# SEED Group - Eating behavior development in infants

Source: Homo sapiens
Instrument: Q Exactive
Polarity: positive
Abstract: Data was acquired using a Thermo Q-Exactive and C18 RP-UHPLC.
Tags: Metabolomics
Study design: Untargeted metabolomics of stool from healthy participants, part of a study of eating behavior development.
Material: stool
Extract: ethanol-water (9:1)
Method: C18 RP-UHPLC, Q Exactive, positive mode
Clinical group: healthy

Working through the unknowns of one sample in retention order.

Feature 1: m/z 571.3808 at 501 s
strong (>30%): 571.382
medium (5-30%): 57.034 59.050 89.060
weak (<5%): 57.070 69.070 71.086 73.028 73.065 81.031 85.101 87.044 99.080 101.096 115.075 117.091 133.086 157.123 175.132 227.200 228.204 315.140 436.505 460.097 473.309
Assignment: Fragments with one fitting formula: 157.123 C9H17O2+, 117.091 C6H13O2+, 115.075 C6H11O2+, 99.080 C6H11O+, 89.060 C4H9O2+, 87.044 C4H7O2+, 85.101 C6H13+, 73.065 C4H9O+, 73.028 C3H5O2+, 71.086 C5H11+, 69.070 C5H9+, 59.050 C3H7O+, 57.070 C4H9+, 57.034 C3H5O+. Often a marker: 89.060 (polyethylene glycol unit); isomers are possible. Candidate ion formulas, none certain: C29H56NaO9+, score 0.09. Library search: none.

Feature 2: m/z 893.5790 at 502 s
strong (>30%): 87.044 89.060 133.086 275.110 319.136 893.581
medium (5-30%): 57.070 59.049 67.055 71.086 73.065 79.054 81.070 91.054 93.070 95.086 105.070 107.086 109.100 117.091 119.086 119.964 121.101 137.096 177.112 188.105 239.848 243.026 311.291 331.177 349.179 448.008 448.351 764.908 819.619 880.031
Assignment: [M+Na]+ of C44H86O16; a weak lead is CCCCCCCCCCCCCCCCCC(=O)OCCOCCOCCOCCOCCOCCOCCOCCOCCOCCOCCOCCOCC(=O)O or something close to it. This ion alone may not settle the call. (p = 0.61).
Annotated peaks: 893.581 C44H86NaO16+ precursor; 349.179 C23H25O3+; 319.136 C12H24NaO8+; 275.110 C10H20NaO7+; 177.112 C8H17O4+; 137.096 C9H13O+; 121.101 C9H13+; 119.086 C9H11+; 117.091 C6H13O2+; 109.100 C8H13+; 107.086 C8H11+; 105.070 C8H9+; 95.086 C7H11+; 93.070 C7H9+; 91.054 C7H7+; 89.060 C4H9O2+; 87.044 C4H7O2+; 81.070 C6H9+; 79.054 C6H7+; 73.065 C4H9O+; 71.086 C5H11+; 67.055 C5H7+; 59.049 C3H7O+; 57.070 C4H9+

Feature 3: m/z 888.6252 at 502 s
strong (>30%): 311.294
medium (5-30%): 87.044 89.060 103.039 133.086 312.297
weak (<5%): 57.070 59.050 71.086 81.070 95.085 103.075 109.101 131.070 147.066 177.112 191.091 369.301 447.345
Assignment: [M+NH4]+ of C44H86O16; a weak lead is CCCCCCCCCCCCCCCCCC(=O)OCCOCCOCCOCCOCCOCCOCCOCCOCCOCCOCCOCCOCC(=O)O or something close to it. (p = 0.68).
Annotated peaks: 311.294 C20H39O2+; 103.039 C4H7O3+; 89.060 C4H9O2+; 87.044 C4H7O2+
Ranked candidates for C44H86O16 [M+NH4]+: 68% CCCCCCCCCCCCCCCCCC(=O)OCCOCCOCCOCCOCCOCCOCCOCCOCCOCCOCCOCCOCC(=O)O; 32% other
